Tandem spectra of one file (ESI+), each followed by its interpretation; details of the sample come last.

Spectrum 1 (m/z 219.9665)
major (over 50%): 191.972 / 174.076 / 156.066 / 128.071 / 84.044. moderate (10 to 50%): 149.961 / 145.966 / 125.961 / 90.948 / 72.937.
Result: Likely iron adduct ion: FeC5H8O6+. Confidence 0.91. Eluted at 344 s.

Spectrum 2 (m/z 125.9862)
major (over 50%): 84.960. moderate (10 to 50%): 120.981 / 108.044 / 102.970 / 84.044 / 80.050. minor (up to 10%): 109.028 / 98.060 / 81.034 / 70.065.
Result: Likely calcium adduct ion: CaC3H4NO2+. Confidence 0.65. Eluted at 347 s.

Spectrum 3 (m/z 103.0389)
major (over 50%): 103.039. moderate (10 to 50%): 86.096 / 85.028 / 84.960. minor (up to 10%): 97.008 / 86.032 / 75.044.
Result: Precursor loses H2O to 85.028, CO to 75.044. Small ions: 85.028 C4H5O2+, 75.044 C3H7O2+. Eluted at 342 s.

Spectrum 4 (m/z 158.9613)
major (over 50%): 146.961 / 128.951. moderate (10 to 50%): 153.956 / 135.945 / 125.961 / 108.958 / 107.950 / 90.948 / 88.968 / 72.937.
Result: Reads as inorganic or metal-containing ion. Confidence 0.80. Eluted at 343 s.

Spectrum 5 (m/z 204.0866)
major (over 50%): 204.086 [precursor] / 144.065 [C6H10NO3+ loss of C2H4O2] / 138.055 [C7H8NO2+ loss of CH6O3] / 126.055 [C6H8NO2+ loss of C2H6O3] / 114.055 [C5H8NO2+ loss of C3H6O3] / 84.045 [C4H6NO+]. moderate (10 to 50%): 186.076 [C8H12NO4+ loss of H2O] / 98.060 [C5H8NO+] / 97.029 [C5H5O2+] / 96.044 [C5H6NO+].
Result: [M+H-H2O]+ of C8H15NO6; probably N-acetylglucosamine, CC(=O)NC1C(O)OC(CO)C(O)C1O or a near isomer. Class: Organooxygen compounds. Confidence 0.74. Eluted at 347 s.
Candidates, with the chance of each: 37% N-acetylglucosamine, CC(=O)NC1C(O)OC(CO)C(O)C1O as [M+H-H2O]+ | 8% N-Acetyl-D-Mannosamine, CC(=O)NC(C=O)C(O)C(O)C(O)CO as [M+H-H2O]+ | 5% CC1=NC2C(O1)OC(CO)C(O)C2O as [M+H]+ | 3% CC(=O)NC1C(O)C(O)OC(CO)C1O as [M+H-H2O]+ | 47% other

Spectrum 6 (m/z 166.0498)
major (over 50%): 166.050 [precursor]. moderate (10 to 50%): 110.060 [C6H8NO+ loss of C2O2] / 95.049 [C6H7O+ loss of C2HNO2]. minor (up to 10%): 151.027 [C7H5NO3+•] / 143.927 / 138.055 [C7H8NO2+ loss of CO] / 123.044 [C7H7O2+ loss of HNCO] / 122.060 [C7H8NO+ loss of CO2] / 120.081 / 108.044 [C6H6NO+ loss of C2H2O2].
Result: Likely formula C8H7NO3 ([M+H]+, ion C8H8NO3+). Confidence 0.87. Eluted at 345 s.
Candidates for C8H7NO3 [M+H]+, with the chance of each: 45% Coixol, COc1ccc2nc(O)oc2c1 | 11% 5-methoxy-3H-1,3-benzoxazol-2-one, COc1ccc2oc(=O)[nH]c2c1 | 44% other

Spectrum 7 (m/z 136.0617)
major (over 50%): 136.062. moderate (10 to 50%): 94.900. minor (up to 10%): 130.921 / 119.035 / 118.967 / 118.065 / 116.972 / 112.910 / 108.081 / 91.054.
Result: Ion formula C5H6N5+; adduct and structure open. Eluted at 349 s.

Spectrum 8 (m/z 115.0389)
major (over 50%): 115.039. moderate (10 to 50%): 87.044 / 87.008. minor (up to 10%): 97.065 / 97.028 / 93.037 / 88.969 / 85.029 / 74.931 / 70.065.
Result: Precursor loses H2O to 97.028, CO to 87.044, C2H4 to 87.008. Small ions: 97.028 C5H5O2+, 87.044 C4H7O2+, 87.008 C3H3O3+, 85.029 C4H5O2+. Eluted at 348 s.

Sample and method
Organism or sample type: Solanum lycopersicum
Instrument: Q Exactive
Study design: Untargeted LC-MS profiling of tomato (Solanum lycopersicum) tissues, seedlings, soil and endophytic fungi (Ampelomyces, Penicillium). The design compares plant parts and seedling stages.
This injection: material: Seedling; time: 2 days post planting; extract: methanol-water (1:1); method: Scherzo column, positive ESI, Q Exactive
Dataset: Tomato Endophyte Positive Mode
